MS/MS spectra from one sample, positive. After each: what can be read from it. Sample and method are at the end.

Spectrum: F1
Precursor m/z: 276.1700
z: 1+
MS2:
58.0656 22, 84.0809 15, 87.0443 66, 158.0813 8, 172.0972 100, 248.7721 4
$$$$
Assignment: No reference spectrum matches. No confident formula. Fragments with one fitting formula: 87.0443 C4H7O2+, 84.0809 C5H10N+, 58.0656 C3H8N+. Retention 162 s.

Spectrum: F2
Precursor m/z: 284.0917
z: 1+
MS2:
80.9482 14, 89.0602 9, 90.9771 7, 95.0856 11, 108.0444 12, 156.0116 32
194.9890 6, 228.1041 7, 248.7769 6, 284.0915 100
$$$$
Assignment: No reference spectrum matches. No confident formula. Fragments with one fitting formula: 89.0602 C4H9O2+. Retention 163 s.

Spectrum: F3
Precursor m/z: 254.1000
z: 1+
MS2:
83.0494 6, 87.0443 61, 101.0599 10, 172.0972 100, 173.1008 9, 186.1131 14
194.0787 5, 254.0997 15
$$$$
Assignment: Tentatively 2-[acetyl(2-acetyloxyethyl)amino]ethyl acetate, CC(=O)OCCN(CCOC(C)=O)C(C)=O (C10H17NO5, [M+Na]+). Retention 164 s.
Candidates for C10H17NO5 [M+Na]+, with the chance of each: 2-[acetyl(2-acetyloxyethyl)amino]ethyl acetate, CC(=O)OCCN(CCOC(C)=O)C(C)=O, p=0.64; something else, p=0.36
Peak assignments: 83.0494 C5H7O+ loss of C5H10NNaO4; 87.0443 C4H7O2+ loss of C6H10NNaO3; 101.0599 C5H9O2+ loss of C5H8NNaO3; 172.0972 C8H14NO3+ loss of C2H3NaO2; 186.1131 C9H16NO3+ loss of CHNaO2; 194.0787 C8H13NNaO3+ loss of C2H4O2; 254.0997 C10H17NNaO5+ precursor

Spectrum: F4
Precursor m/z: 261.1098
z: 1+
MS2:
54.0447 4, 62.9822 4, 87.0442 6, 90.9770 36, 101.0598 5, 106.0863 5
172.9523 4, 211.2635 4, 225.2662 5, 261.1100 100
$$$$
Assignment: The ion is C13H18NaO4+. This ion alone may not settle the call. Retention 165 s.

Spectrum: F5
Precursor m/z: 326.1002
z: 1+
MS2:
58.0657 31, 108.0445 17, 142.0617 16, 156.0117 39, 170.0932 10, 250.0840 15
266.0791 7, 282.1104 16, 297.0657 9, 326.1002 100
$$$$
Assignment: Likely formula C16H17NO5 ([M+Na]+, ion C16H17NNaO5+). This ion alone may not settle the call. Retention 165 s.
Peak assignments: 58.0657 C3H8N+; 108.0445 C6H6NO+; 170.0932 C10H13NNa+ loss of C6H4O5; 250.0840 C14H13NNaO2+ loss of C2H4O3; 266.0791 C14H13NNaO3+ loss of C2H4O2; 282.1104 C15H17NNaO3+ loss of CO2; 326.1002 C16H17NNaO5+ precursor

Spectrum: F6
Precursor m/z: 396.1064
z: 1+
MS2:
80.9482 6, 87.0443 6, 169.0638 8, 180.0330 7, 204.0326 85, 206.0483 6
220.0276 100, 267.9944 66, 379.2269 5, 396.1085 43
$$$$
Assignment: Ion formula probably C19H19NNaO7+. This ion alone may not settle the call. Some main peaks are unassigned, so the spectrum may be mixed. Retention 167 s.

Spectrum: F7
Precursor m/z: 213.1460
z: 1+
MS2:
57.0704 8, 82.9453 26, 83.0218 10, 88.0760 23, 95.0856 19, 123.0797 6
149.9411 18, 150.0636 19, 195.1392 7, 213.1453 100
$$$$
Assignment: The ion is C10H22NaO3+. This ion alone may not settle the call. Retention 169 s.

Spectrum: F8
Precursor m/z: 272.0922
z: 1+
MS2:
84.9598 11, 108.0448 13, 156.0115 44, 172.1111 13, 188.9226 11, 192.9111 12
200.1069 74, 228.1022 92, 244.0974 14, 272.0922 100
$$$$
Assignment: Ion formula probably C15H14NO4+. Retention 169 s.
Peak assignments: 108.0448 C6H6NO+ loss of C9H8O3; 200.1069 C13H14NO+ loss of C2O3; 228.1022 C14H14NO2+ loss of CO2; 244.0974 C14H14NO3+ loss of CO; 272.0922 C15H14NO4+ precursor

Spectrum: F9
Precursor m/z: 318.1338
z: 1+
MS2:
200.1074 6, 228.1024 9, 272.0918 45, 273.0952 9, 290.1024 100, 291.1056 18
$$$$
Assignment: Likely formula C17H19NO5 ([M+H]+, ion C17H20NO5+). Retention 170 s.
Peak assignments: 200.1074 C13H14NO+ loss of C4H6O4; 228.1024 C14H14NO2+ loss of C3H6O3; 272.0918 C15H14NO4+ loss of C2H6O; 290.1024 C15H16NO5+ loss of C2H4

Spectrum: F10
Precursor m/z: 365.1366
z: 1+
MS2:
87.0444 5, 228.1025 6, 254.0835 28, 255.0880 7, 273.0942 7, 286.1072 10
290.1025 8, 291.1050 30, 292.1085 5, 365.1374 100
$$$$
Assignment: Ion formula probably C20H22NaO5+. This scan alone may not settle the call. Retention 171 s.

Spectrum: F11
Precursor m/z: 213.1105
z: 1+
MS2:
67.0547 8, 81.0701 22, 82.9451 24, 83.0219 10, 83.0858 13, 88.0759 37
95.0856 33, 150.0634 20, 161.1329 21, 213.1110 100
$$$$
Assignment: Ion formula probably C11H17O4+. This scan alone may not settle the call. Retention 171 s.

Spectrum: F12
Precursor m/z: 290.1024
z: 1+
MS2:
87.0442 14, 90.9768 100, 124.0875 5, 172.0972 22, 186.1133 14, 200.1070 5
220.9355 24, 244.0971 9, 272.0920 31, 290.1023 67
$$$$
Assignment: Ion formula probably C15H16NO5+. Retention 171 s.

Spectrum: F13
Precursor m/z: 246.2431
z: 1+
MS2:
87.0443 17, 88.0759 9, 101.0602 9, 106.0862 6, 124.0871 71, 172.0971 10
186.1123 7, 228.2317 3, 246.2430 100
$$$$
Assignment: Ion formula probably C14H32NO2+. This spectrum alone may not be enough to confirm it. Retention 171 s.

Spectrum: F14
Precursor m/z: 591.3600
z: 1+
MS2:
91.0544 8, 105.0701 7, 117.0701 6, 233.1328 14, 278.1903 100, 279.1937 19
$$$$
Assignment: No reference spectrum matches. No confident formula. Fragments with one fitting formula: 117.0701 C9H9+, 105.0701 C8H9+, 91.0544 C7H7+. Retention 174 s.

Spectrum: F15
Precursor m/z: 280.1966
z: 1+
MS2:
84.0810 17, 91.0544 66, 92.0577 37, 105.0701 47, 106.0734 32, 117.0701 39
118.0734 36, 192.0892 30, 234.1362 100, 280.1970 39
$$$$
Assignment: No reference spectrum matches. No confident formula. Retention 175 s.

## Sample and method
Species: Homo sapiens
Mass spectrometer: Q Exactive
Extract: ethanol-water (9:1)
Run type: standard
Method: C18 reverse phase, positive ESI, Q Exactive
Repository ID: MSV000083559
